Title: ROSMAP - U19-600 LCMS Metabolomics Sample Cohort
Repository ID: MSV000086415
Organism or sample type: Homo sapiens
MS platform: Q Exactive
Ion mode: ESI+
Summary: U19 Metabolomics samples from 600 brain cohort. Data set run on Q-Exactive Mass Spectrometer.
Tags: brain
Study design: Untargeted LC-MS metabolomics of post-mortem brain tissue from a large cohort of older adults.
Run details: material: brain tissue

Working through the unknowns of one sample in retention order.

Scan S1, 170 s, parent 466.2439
peak 70.0659 18
peak 82.9192 4
peak 86.0969 11
peak 91.0074 5
peak 91.8885 7
peak 120.0811 4
peak 123.0804 4 = C8H11O+
peak 197.8907 4
peak 249.1122 100 = C14H17O4+
peak 250.1153 27
peak 250.7603 5
peak 284.3149 5
peak 302.1504 5
peak 325.6833 4
peak 369.1045 5
peak 432.8773 6
Result: Tentative composition C24H36NO8+. This scan alone may not settle the call. Confidence 0.82.

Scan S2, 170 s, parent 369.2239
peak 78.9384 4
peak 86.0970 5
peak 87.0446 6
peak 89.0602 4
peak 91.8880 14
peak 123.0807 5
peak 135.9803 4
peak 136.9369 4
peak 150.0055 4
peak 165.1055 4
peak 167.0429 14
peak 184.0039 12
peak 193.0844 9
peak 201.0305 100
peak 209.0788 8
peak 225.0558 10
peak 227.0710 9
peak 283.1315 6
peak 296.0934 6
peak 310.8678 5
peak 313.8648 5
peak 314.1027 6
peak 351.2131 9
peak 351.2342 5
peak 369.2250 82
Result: Tentative composition C18H34NaO6+.

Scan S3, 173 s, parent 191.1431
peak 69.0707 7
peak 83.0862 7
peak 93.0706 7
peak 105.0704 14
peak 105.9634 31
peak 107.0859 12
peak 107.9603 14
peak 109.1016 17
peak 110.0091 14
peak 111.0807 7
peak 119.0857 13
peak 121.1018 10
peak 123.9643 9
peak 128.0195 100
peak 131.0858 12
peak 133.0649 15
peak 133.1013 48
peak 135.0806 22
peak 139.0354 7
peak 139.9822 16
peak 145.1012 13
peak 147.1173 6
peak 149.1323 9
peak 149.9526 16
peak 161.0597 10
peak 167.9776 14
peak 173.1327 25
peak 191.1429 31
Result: The ion is C13H19O+.

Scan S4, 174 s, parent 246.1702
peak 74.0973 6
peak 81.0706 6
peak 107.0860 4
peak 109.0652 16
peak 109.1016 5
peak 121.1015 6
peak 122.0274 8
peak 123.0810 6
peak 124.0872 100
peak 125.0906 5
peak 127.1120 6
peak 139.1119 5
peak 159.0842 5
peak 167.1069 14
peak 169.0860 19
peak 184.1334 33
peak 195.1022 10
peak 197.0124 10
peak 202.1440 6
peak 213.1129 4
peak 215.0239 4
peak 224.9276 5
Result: Tentative composition C12H24NO4+.

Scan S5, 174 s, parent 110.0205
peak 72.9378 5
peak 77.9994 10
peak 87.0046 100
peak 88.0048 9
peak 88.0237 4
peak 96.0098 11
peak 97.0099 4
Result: Likely magnesium adduct ion: MgC2H4N3O+. This scan alone may not settle the call. Confidence 0.89.

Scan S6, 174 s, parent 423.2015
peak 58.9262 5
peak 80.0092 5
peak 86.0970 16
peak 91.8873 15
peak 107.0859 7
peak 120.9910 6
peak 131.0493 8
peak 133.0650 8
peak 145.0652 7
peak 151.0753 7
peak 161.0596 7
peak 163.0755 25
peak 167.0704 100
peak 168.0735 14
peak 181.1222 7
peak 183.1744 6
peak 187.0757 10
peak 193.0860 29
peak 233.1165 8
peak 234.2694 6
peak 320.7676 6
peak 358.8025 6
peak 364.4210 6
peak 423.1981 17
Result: Small ions: 107.0859 C8H11+, 86.0970 C5H12N+. Often a marker: 86.0970 (leucine or isoleucine immonium); isomers are possible.

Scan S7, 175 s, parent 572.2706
peak 86.0969 6
peak 151.0754 5 = C9H11O2+
peak 161.0598 6 = C10H9O2+
peak 163.0754 19 = C10H11O2+
peak 167.0703 100 = C9H11O3+
peak 168.0738 10
peak 181.0859 7 = C10H13O3+
peak 193.0859 24 = C11H13O3+
peak 355.1540 9
peak 387.1799 4
peak 405.1907 11 = C22H29O7+ (loss of C5H13NO5)
Result: Tentatively Ssioriside, COc1cc(CC(CO)C(COC2OCC(O)C(O)C2O)Cc2cc(OC)c(O)c(OC)c2)cc(OC)c1O or a related isomer (C27H38O12, [M+NH4]+). Likely class: Lignan glycosides. Confidence 0.68.
Structure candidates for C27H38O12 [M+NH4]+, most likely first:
  0.68 Ssioriside, COc1cc(CC(CO)C(COC2OCC(O)C(O)C2O)Cc2cc(OC)c(O)c(OC)c2)cc(OC)c1O
  0.32 other

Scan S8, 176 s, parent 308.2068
peak 69.0343 26 = C4H5O+
peak 71.0500 33 = C4H7O+
peak 74.0972 26
peak 81.0705 33 = C6H9+
peak 91.8874 58
peak 95.0498 29 = C6H7O+
peak 95.0861 65 = C7H11+
peak 97.0652 34 = C6H9O+
peak 99.0445 56 = C5H7O2+
peak 107.0859 45 = C8H11+
peak 109.0650 53 = C7H9O+ (loss of C7H21NO5)
peak 109.1016 26 = C8H13+ (loss of C6H17NO6)
peak 111.0807 36 = C7H11O+ (loss of C7H19NO5)
peak 113.0599 29 = C6H9O2+ (loss of C8H21NO4)
peak 113.0965 27 = C7H13O+ (loss of C7H17NO5)
peak 121.1014 40 = C9H13+ (loss of C5H17NO6)
peak 123.0808 46 = C8H11O+ (loss of C6H19NO5)
peak 125.0963 38 = C8H13O+ (loss of C6H17NO5)
peak 127.0757 41 = C7H11O2+ (loss of C7H19NO4)
peak 127.1120 37 = C8H15O+ (loss of C6H15NO5)
peak 137.0963 35 = C9H13O+ (loss of C5H17NO5)
peak 144.1524 27
peak 149.0963 39 = C10H13O+ (loss of C4H17NO5)
peak 162.0216 29
peak 163.1119 35 = C11H15O+ (loss of C3H15NO5)
peak 209.1532 29
peak 249.1101 100
peak 292.1203 29
Result: The ion is C14H30NO6+. This scan alone may not settle the call. Confidence 0.92.

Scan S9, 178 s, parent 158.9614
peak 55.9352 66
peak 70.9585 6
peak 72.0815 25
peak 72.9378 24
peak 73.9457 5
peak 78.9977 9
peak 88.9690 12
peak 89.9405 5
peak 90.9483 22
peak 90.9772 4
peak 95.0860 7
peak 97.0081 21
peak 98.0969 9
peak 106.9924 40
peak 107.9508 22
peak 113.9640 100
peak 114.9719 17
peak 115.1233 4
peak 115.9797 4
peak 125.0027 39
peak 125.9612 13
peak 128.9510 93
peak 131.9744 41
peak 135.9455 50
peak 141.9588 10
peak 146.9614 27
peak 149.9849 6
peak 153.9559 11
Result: Likely inorganic or metal-containing ion. Confidence 0.80.

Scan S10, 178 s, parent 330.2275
peak 74.0971 8
peak 85.0654 9 = C5H9O+
peak 93.0704 7 = C7H9+
peak 95.0861 7 = C7H11+
peak 99.0446 9 = C5H7O2+
peak 99.0810 6 = C6H11O+
peak 101.0600 7 = C5H9O2+
peak 107.0858 7 = C8H11+
peak 109.0652 8 = C7H9O+
peak 121.1014 8 = C9H13+
peak 123.0807 14 = C8H11O+
peak 125.0964 11 = C8H13O+
peak 133.1015 9 = C10H13+ (loss of C7H19NO5)
peak 149.0596 13 = C9H9O2+ (loss of C8H23NO3)
peak 149.0961 7 = C10H13O+ (loss of C7H19NO4)
peak 151.0754 7 = C9H11O2+ (loss of C8H21NO3)
peak 151.1119 11 = C10H15O+ (loss of C7H17NO4)
peak 167.1069 9 = C10H15O2+ (loss of C7H17NO3)
peak 169.0859 6 = C9H13O3+ (loss of C8H19NO2)
peak 169.1225 25 = C10H17O2+ (loss of C7H15NO3)
peak 209.1173 49
peak 210.1208 7
peak 233.1533 16 = C15H21O2+ (loss of C2H11NO3)
peak 249.1487 20 = C15H21O3+ (loss of C2H11NO2)
peak 251.1642 57 = C15H23O3+ (loss of C2H9NO2)
peak 267.1592 100 = C15H23O4+ (loss of C2H9NO)
peak 268.1627 21
peak 330.2274 18 = C17H32NO5+ (precursor)
Result: Ion C17H32NO5+, likely [M+NH4]+ of C17H28O5; structure open. Confidence 0.84.
Structure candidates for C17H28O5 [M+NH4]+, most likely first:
  0.22 Arteether, CCOC1OC2OC3(C)CCC4C(C)CCC(C1C)C24OO3
  0.78 other

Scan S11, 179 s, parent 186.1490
peak 55.0550 8 = C4H7+ (loss of C6H13NO2)
peak 55.9352 13
peak 67.0550 47 = C5H7+ (loss of C5H13NO2)
peak 71.0498 15 = C4H7O+ (loss of C6H13NO)
peak 72.0815 9
peak 81.0705 100 = C6H9+ (loss of C4H11NO2)
peak 82.0739 6
peak 83.0862 6 = C6H11+ (loss of C4H9NO2)
peak 84.9603 7
peak 85.0654 32 = C5H9O+ (loss of C5H11NO)
peak 90.9482 8
peak 91.0548 9 = C7H7+ (loss of C3H13NO2)
peak 95.0859 7 = C7H11+ (loss of C3H9NO2)
peak 98.0968 9
peak 105.9352 9
peak 107.0858 9 = C8H11+ (loss of C2H9NO2)
peak 109.0652 7 = C7H9O+ (loss of C3H11NO)
peak 109.1016 15 = C8H13+ (loss of C2H7NO2)
peak 119.9753 9
peak 123.1170 34 = C9H15+ (loss of CH5NO2)
peak 123.9457 6
peak 128.9510 14
peak 133.1013 24 = C10H13+ (loss of 2 H2O + NH3)
peak 135.9456 6
peak 151.1118 15 = C10H15O+ (loss of H2O + NH3)
peak 163.9403 20
peak 169.1223 16 = C10H17O2+ (loss of NH3)
peak 181.9509 6
Result: Ion C10H20NO2+, likely [M+NH4]+ of C10H16O2; structure open. Confidence 0.80.

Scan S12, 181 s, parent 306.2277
peak 51.0549 20
peak 76.0222 23
peak 81.0705 32 = C6H9+
peak 84.0450 100 = C4H6NO+
peak 88.0398 37 = C3H6NO2+
peak 91.8879 48
peak 95.0862 36 = C7H11+
peak 99.0445 43 = C5H7O2+
peak 107.0853 24 = C8H11+ (loss of C7H21NO5)
peak 109.0650 28 = C7H9O+ (loss of C8H23NO4)
peak 111.0444 28 = C6H7O2+ (loss of C9H25NO3)
peak 111.9530 22
peak 123.0805 54 = C8H11O+ (loss of C7H21NO4)
peak 125.0963 25 = C8H13O+ (loss of C7H19NO4)
peak 130.0500 92 = C5H8NO3+ (loss of C10H24O2)
peak 131.0528 29
peak 140.9543 25
peak 149.0641 39
peak 149.0961 35 = C10H13O+ (loss of C5H19NO4)
peak 161.0956 24 = C11H13O+ (loss of C4H19NO4)
peak 163.1115 29 = C11H15O+ (loss of C4H17NO4)
peak 183.1376 36
peak 242.8765 23
peak 243.1600 26 = C13H23O4+ (loss of C2H9NO)
peak 283.0431 26
Result: Tentative composition C15H32NO5+. Confidence 0.75.

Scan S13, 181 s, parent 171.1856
peak 55.0550 6 = C4H7+ (loss of C6H16N2)
peak 67.0550 43 = C5H7+ (loss of C5H16N2)
peak 72.0815 12 = C4H10N+ (loss of C6H13N)
peak 81.0705 5 = C6H9+ (loss of C4H14N2)
peak 83.0862 6 = C6H11+ (loss of C4H12N2)
peak 86.0970 9 = C5H12N+ (loss of C5H11N)
peak 89.0714 5
peak 93.0704 5 = C7H9+ (loss of C3H14N2)
peak 95.0860 14
peak 100.1125 100 = C6H14N+ (loss of C4H9N)
peak 101.1158 8
peak 107.9507 4
peak 109.1015 91
peak 110.1049 4
peak 111.0808 7
peak 113.1076 22 = C6H13N2+ (loss of C4H10)
peak 119.0858 8
peak 128.1436 7 = C8H18N+ (loss of C2H5N)
peak 130.9666 17
peak 137.0962 9
peak 142.1465 83
peak 143.1496 7
peak 148.9771 21
peak 150.0143 5
peak 155.1067 24
peak 171.1856 16 = C10H23N2+ (precursor)
Result: Ion C10H23N2+, likely [M+H]+ of C10H22N2; structure open. Confidence 0.84.

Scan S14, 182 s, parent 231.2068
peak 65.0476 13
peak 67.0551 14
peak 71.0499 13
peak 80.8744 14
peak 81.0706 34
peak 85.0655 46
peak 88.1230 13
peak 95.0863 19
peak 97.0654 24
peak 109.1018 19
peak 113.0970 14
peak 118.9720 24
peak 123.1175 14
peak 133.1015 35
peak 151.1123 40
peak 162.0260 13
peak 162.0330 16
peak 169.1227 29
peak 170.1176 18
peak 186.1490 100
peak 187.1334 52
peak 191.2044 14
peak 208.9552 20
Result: Precursor loses C2H7N to 186.1490. Small ions: 85.0655 C5H9O+.

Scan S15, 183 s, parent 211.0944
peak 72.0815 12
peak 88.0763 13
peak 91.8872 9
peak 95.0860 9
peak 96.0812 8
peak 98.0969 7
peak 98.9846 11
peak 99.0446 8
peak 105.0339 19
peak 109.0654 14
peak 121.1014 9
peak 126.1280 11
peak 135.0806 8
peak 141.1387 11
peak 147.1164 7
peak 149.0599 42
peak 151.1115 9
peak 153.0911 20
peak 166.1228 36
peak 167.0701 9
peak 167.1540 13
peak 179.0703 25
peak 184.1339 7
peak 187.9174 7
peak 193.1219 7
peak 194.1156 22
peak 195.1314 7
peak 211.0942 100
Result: Tentative composition C9H16NaO4+. This scan alone may not settle the call.

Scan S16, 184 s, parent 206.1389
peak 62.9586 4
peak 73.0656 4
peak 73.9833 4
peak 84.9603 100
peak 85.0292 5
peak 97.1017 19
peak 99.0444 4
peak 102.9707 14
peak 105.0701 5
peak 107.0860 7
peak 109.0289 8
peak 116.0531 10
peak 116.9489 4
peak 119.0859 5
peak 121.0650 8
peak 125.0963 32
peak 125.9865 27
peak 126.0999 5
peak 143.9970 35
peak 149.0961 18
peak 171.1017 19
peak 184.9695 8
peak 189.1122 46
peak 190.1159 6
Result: The ion is C9H20NO4+. Much of the strong signal is not assigned to this ion.

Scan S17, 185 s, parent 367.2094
peak 51.9670 3
peak 87.1060 3
peak 91.8882 4
peak 97.0655 3 = C6H9O+
peak 99.0447 6 = C5H7O2+
peak 105.0706 3 = C8H9+
peak 109.0656 4 = C7H9O+
peak 113.0965 9 = C7H13O+
peak 123.0807 3 = C8H11O+
peak 125.0963 4 = C8H13O+
peak 129.9769 4
peak 154.8342 3
peak 161.0966 4 = C11H13O+
peak 163.1117 5 = C11H15O+
peak 216.2637 4
peak 226.2816 4
peak 286.1823 4
peak 349.1985 6 = C18H30NaO5+ (loss of H2O)
peak 353.2989 4
peak 354.0493 4
peak 358.8884 4
peak 367.2091 100 = C18H32NaO6+ (precursor)
Result: Tentative composition C18H32NaO6+. Confidence 0.75.

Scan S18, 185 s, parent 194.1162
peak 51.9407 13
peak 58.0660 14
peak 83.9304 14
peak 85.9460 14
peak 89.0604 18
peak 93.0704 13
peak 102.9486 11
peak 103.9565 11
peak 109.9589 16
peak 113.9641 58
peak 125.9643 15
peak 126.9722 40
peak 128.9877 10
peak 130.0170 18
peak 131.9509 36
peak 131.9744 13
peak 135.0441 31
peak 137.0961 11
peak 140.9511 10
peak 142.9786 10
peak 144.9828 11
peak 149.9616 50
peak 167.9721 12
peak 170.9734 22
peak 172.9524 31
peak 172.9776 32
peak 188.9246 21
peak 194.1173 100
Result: Likely inorganic or metal-containing ion. This scan alone may not settle the call. Confidence 0.64.

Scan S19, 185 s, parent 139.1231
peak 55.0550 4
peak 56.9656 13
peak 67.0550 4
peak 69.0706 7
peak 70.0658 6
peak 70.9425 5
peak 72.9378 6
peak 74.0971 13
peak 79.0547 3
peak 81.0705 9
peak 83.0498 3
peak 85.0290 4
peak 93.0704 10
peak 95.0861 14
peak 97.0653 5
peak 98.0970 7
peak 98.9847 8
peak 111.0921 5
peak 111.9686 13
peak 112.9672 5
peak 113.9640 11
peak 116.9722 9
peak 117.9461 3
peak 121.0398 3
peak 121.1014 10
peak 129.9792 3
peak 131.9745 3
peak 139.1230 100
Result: Tentative composition C8H15N2+. This spectrum alone may not be enough to confirm it.
